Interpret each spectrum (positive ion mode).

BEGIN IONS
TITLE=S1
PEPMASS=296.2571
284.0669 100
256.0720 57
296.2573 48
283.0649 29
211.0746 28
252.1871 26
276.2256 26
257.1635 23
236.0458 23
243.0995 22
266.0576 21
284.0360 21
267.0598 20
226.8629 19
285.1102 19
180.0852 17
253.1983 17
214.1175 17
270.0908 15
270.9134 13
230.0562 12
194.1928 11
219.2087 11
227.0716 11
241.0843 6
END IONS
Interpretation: Tentative composition C18H34NO2+. This scan alone may not settle the call. Much of the strong signal is not assigned to this ion. Observed at 378 s.

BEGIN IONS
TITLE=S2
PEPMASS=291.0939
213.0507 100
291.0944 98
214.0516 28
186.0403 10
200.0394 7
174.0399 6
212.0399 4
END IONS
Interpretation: Candidate ion formulas, none certain: C10H19N4O2S2+ 0.39; C9H15N4O7+ 0.25. Observed at 365 s.

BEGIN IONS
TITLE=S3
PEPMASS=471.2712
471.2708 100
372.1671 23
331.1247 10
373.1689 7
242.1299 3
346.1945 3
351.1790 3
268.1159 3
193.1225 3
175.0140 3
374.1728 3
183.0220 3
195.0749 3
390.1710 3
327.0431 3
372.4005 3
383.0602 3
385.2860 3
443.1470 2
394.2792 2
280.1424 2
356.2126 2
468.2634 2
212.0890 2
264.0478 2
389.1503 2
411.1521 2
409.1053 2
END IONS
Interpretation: Tentative composition C26H40NaO6+. This scan alone may not settle the call. Observed at 380 s.

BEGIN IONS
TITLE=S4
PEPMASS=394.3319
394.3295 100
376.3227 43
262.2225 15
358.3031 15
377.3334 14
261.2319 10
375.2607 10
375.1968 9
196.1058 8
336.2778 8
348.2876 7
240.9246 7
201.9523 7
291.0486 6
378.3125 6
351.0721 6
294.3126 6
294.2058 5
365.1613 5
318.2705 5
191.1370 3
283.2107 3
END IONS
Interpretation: Tentative composition C24H44NO3+. Observed at 361 s.

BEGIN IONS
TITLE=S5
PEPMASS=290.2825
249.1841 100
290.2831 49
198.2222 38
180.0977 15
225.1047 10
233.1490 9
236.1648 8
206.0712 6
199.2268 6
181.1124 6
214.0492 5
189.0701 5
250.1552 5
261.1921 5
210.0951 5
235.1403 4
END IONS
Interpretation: Tentative composition C20H36N+. Much of the strong signal is not assigned to this ion. Observed at 382 s.

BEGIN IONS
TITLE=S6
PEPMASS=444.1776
317.0788 100 C16H17N2OS2+
291.0967 20
318.0809 20
345.0742 17
319.0747 14
236.9983 13
234.0610 13 C9H16NO2S2+
182.0117 12
276.0787 10 C13H14N3O2S+
219.9869 9
234.9991 8 C10H7N2OS2+
293.0923 8
207.9839 8
226.0911 7
311.1984 6
234.2041 6
318.0432 6
399.2342 5
280.0405 5
208.9874 5
391.7074 5
442.3882 5
401.1095 5
303.1931 4
300.0620 4 C15H14N3S2+
383.3445 4
284.2027 4
369.1516 4
END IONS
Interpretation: Tentative composition C23H30N3O2S2+. Estimated probability 0.52. Observed at 413 s.

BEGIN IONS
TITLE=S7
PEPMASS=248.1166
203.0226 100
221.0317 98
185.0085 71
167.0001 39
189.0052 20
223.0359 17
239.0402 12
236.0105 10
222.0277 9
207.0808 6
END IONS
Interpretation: Tentative composition C10H19ClN3O2+. This scan alone may not settle the call. Much of the strong signal is not assigned to this ion. Observed at 410 s.

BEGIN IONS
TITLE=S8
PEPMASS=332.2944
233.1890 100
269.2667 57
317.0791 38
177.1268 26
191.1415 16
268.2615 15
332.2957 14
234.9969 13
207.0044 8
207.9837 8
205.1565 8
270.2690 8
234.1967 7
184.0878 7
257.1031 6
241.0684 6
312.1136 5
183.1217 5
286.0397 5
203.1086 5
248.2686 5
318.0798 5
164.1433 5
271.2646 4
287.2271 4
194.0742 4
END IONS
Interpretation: Tentative composition C22H38NO+. This scan alone may not settle the call. Observed at 362 s.

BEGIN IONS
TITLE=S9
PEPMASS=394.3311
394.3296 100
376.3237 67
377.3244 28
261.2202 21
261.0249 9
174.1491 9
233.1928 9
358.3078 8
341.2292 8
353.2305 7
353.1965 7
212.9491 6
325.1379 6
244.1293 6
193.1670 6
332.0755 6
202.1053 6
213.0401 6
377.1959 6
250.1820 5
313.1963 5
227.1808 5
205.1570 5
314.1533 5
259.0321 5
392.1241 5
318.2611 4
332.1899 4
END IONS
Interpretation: The ion is C24H44NO3+. Observed at 365 s.

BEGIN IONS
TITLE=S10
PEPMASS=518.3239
353.2452 100
354.2507 27
203.1435 12 C14H19O+
297.1845 9
191.1440 5
END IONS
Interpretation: Tentative composition C24H50NNaO7P+. This scan alone may not settle the call. Estimated probability 0.70. Observed at 395 s.

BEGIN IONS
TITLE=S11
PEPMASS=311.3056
282.2787 100 C18H36NO+ (loss of CH3N)
268.2613 28
283.2814 20
269.2682 11
242.2458 6
243.2589 5
END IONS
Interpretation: C19H39N2O+; most likely C19H38N2O as [M+H]+. No structure assigned. This scan alone may not settle the call. Estimated probability 0.79. Observed at 370 s.

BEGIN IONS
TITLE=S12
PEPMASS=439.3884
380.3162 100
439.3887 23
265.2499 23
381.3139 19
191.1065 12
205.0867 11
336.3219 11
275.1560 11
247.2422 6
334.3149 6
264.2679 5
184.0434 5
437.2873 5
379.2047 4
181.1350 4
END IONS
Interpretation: Neutral losses: C3H9N to 380.3162. Candidate ion formulas, none certain: C26H51N2O3+ 0.26. Observed at 421 s.

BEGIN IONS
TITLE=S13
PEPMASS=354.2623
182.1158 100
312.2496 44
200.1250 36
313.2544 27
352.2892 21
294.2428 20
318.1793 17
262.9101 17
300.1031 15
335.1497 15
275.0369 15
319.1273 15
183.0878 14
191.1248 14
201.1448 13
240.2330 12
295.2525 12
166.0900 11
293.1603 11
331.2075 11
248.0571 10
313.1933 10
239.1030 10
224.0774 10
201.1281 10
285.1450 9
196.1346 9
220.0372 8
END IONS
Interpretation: The ion is C20H36NO4+. This scan alone may not settle the call. Much of the strong signal is not assigned to this ion. Observed at 400 s.

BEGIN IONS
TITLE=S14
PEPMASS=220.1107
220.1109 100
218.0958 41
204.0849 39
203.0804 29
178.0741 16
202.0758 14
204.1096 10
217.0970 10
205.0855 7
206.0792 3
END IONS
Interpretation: The ion is C16H14N+. This scan alone may not settle the call. Observed at 401 s.

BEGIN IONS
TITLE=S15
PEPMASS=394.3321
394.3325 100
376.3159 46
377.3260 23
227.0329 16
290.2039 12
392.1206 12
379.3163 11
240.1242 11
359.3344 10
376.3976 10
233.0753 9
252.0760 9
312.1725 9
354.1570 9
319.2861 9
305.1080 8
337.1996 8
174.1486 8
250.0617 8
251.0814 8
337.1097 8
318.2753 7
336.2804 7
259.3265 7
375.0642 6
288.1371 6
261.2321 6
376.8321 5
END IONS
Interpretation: Tentative composition C24H44NO3+. Observed at 363 s.

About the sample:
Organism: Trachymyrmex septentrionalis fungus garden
MS platform: maXis
Extract: dichloromethane/methanol
Method: C18 reversed phase, ESI, maXis Q-TOF
Material: fungus garden
Dataset: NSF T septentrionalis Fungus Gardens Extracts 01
